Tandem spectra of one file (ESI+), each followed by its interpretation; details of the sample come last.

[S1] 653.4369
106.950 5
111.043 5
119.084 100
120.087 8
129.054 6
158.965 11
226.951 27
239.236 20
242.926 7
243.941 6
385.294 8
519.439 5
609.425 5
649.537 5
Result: Best ion formula, uncertain: C40H61O7+. Another ion of the same compound would help confirm this. tR 899 s.
Assigned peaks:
  111.043 = C6H7O2+
  119.084 = C9H11+
  129.054 = C6H9O3+
  239.236 = C16H31O+
  385.294 = C22H41O5+

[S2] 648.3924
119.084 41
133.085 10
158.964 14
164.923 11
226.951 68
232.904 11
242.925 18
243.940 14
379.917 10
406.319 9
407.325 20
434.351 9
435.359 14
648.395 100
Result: Best ion formula, uncertain: C32H58NO12+. tR 877 s.
Assigned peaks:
  119.084 = C9H11+
  133.085 = C6H13O3+
  407.325 = C29H43O+
  648.395 = precursor

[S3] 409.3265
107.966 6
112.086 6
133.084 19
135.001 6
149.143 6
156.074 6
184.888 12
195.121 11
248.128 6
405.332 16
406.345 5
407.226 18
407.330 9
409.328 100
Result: Best ion formula, uncertain: C23H46NaO4+. Another ion of the same compound would help confirm this. tR 872 s.

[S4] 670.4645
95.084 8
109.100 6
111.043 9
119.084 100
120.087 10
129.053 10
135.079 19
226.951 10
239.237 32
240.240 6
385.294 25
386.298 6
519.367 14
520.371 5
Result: Best ion formula, uncertain: C40H64NO7+. tR 898 s.
Assigned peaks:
  95.084 = C7H11+
  109.100 = C8H13+
  111.043 = C6H7O2+
  119.084 = C9H11+
  129.053 = C6H9O3+
  135.079 = C9H11O+
  239.237 = C16H31O+
  519.367 = C31H51O6+

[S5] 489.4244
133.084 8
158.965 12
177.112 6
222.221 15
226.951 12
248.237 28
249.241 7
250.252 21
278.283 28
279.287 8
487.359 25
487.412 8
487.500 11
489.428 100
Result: Composition C30H58NaO3+; not identified further. Another ion of the same compound would help confirm this. tR 869 s.

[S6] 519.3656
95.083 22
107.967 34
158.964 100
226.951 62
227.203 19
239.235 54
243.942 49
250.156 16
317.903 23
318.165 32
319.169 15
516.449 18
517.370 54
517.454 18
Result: Unassigned. tR 902 s.

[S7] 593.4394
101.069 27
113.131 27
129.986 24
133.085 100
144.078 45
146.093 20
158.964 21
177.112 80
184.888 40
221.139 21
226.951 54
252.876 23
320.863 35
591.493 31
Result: Low-mass fragments fit 113.131 C8H17+, 101.069 C4H9N2O+. tR 865 s.

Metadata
Source: Xenorhabdus
MS platform: impact
Preparation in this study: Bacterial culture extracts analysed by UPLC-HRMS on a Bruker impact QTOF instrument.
Study: Xenorhabdus Photorhabdus GoetheUni
